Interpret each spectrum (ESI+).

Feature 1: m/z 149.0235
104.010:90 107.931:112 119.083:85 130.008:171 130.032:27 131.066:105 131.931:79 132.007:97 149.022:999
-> Best ion formula, uncertain: C8H5O3+. This scan alone may not settle the call. Elutes at 4.6 min.

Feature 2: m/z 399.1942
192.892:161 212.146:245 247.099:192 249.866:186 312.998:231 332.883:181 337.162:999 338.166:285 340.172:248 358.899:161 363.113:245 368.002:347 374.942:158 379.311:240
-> Ion formula C14H28N6NaO6+; adduct and structure open. This ion alone may not settle the call. Much of the strong signal is not assigned to this ion. Elutes at 3.5 min.

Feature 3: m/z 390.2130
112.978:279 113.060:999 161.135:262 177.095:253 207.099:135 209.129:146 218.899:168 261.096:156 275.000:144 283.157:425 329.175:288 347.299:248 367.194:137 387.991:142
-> Best ion formula, uncertain: C18H32NO8+. Much of the strong signal is not assigned to this ion. Elutes at 5.0 min.

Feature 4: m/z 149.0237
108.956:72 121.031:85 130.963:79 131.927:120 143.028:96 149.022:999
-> Best ion formula, uncertain: C8H5O3+. Elutes at 3.5 min.

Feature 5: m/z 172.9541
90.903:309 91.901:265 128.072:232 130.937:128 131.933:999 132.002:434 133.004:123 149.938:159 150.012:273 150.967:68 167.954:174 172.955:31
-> Reads as inorganic or metal-containing ion. Estimated probability 0.80. Elutes at 3.6 min.

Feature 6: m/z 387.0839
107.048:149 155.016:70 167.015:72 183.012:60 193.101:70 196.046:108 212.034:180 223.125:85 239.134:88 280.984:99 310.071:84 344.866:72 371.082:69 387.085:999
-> No confident match or formula. Elutes at 3.4 min.

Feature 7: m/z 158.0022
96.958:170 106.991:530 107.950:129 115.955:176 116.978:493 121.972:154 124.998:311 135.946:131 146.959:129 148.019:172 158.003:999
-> Reads as inorganic or metal-containing ion. This scan alone may not settle the call. Estimated probability 0.65. Elutes at 5.7 min.

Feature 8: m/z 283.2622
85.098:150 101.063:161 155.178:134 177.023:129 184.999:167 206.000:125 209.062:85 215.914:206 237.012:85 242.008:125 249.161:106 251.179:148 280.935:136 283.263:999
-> Best ion formula, uncertain: C18H35O2+. This scan alone may not settle the call. Elutes at 2.4 min.

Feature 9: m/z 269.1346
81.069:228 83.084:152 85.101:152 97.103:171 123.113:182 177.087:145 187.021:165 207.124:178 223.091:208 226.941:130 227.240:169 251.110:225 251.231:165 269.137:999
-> Best ion formula, uncertain: C10H17N6O3+. May be an in-source fragment. Elutes at 3.4 min.

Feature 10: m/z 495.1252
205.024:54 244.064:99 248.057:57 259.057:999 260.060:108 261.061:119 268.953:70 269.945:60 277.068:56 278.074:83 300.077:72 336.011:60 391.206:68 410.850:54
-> Best ion formula, uncertain: C24H24NaO10+. Estimated probability 0.84. Elutes at 3.5 min.
Annotated peaks: 259.057 = C12H12NaO5+; 277.068 = C12H14NaO6+

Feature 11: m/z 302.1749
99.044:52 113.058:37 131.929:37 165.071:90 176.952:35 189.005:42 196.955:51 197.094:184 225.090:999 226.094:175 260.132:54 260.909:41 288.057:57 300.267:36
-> Best ion formula, uncertain: C18H24NO3+. This scan alone may not settle the call. Estimated probability 0.77. Elutes at 5.2 min.
Annotated peaks: 99.044 = C5H7O2+; 225.090 = C15H13O2+ (C3H11NO lost)

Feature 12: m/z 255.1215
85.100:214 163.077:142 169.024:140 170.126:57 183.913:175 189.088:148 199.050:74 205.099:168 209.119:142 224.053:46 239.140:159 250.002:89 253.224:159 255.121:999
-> Fragments with one fitting formula: 85.100 C6H13+. Elutes at 3.1 min.

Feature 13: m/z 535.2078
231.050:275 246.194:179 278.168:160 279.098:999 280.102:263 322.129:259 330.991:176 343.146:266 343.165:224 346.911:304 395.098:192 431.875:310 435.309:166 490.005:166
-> Best ion formula, uncertain: C32H32NaO6+. This scan alone may not settle the call. Much of the strong signal is not assigned to this ion. Elutes at 5.2 min.

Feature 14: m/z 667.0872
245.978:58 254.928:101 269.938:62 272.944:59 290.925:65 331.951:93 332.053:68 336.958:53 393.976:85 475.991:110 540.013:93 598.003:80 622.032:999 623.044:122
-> No confident match or formula. Elutes at 1.5 min.

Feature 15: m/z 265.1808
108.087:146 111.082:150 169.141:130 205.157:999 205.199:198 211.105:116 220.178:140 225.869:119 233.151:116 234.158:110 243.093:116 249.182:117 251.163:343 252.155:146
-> Best ion formula, uncertain: C16H25O3+. Elutes at 5.7 min.

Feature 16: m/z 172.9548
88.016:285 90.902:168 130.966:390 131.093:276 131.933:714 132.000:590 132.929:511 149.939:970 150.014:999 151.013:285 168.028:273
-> Reads as inorganic or metal-containing ion. Estimated probability 0.80. Elutes at 2.7 min.

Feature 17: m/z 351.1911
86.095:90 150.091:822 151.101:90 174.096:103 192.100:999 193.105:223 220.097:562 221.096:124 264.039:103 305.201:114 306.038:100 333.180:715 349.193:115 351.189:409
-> Likely formula C18H26N2O5 ([M+H]+, ion C18H27N2O5+). Estimated probability 0.85. Elutes at 3.5 min.
Annotated peaks: 150.091 = C9H12NO+; 220.097 = C12H14NO3+ (C6H13NO2 lost); 221.096 = C16H13O+ (C2H14N2O4 lost); 333.180 = C18H25N2O4+ (H2O lost); 351.189 = C18H27N2O5+ precursor

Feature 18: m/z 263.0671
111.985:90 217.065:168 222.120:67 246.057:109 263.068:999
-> Best ion formula, uncertain: C12H11N2O5+. Elutes at 4.7 min.

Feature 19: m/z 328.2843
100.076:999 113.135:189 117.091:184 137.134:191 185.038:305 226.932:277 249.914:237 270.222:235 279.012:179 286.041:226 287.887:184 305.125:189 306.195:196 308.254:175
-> Fragments with one fitting formula: 117.091 C6H13O2+, 100.076 C5H10NO+. Elutes at 5.3 min.

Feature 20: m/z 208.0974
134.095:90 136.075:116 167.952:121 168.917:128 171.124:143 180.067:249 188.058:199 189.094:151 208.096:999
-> Likely formula C11H13NO3 ([M+H]+, ion C11H14NO3+). Elutes at 3.8 min.

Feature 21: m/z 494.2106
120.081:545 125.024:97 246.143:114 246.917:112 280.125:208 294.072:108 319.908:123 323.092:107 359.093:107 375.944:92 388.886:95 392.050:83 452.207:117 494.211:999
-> Fragments with one fitting formula: 125.024 C6H5O3+, 120.081 C8H10N+. Commonly read as 120.081 (phenylalanine immonium), though other structures fit. Elutes at 4.1 min.

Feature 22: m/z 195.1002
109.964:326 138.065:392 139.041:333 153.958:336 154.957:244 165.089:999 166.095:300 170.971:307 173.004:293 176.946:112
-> Best ion formula, uncertain: C9H16NaO3+. This scan alone may not settle the call. Elutes at 2.7 min.

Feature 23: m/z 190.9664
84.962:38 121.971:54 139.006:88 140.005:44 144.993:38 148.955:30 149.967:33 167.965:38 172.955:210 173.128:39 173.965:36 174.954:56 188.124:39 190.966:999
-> Likely formula C7H4Cl2O2 ([M+H]+, ion C7H5Cl2O2+). Elutes at 4.0 min.

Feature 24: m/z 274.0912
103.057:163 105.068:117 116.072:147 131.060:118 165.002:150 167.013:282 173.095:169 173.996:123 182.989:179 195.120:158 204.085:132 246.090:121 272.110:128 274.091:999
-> Fragments with one fitting formula: 131.060 C8H7N2+. Elutes at 4.2 min.

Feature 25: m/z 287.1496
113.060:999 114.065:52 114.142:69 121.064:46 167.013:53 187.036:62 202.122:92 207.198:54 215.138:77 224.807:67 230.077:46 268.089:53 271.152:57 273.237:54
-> Best ion formula, uncertain: C14H23O6+. This ion alone may not settle the call. Estimated probability 0.87. Elutes at 4.5 min.
Annotated peaks: 113.060 = C6H9O2+ (C8H14O4 lost); 121.064 = C8H9O+ (C6H14O5 lost)

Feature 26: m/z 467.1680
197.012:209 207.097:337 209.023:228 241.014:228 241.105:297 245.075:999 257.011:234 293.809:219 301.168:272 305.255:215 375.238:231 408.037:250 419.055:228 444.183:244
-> Best ion formula, uncertain: C24H28NaO8+. Much of the strong signal is not assigned to this ion. Elutes at 4.6 min.

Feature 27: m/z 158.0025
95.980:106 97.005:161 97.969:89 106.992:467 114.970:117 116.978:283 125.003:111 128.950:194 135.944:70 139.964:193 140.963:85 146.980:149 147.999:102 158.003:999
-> Reads as inorganic or metal-containing ion. Estimated probability 0.80. Elutes at 2.6 min.

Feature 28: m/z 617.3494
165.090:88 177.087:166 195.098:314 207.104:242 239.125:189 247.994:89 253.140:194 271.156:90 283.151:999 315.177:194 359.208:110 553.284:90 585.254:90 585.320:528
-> Best ion formula, uncertain: C23H45N12O8+. Estimated probability 0.65. Elutes at 4.3 min.
Annotated peaks: 239.125 = C9H15N6O2+; 271.156 = C15H19N4O+; 553.284 = C22H37N10O7+ (CH8N2O lost); 585.320 = C22H41N12O7+ (CH4O lost)
Candidates for C23H44N12O8 [M+H]+, with the chance of each: 0.38 COCN(COC)c1nc(NCNc2nc(N(COC)COC)nc(N(COC)COC)n2)nc(N(COC)COC)n1; 0.62 other

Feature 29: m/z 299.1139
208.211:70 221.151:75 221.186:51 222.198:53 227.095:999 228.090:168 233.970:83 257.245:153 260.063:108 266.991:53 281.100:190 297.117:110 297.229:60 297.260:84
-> Formula candidates: C15H15N4O3+ 0.18. Elutes at 3.8 min.

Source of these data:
Source: Homo sapiens
Acquired on: maXis
Study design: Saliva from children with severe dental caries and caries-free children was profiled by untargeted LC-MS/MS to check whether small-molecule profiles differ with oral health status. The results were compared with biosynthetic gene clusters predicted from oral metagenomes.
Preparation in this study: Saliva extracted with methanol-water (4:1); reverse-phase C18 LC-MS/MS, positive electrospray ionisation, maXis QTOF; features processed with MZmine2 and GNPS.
Dentition stage: Mixed
Material: saliva
Clinical group: severe dental caries
Extract: methanol-water (4:1)
Method: C18 reverse phase, ESI positive, maXis
Title: Children Saliva
Accession: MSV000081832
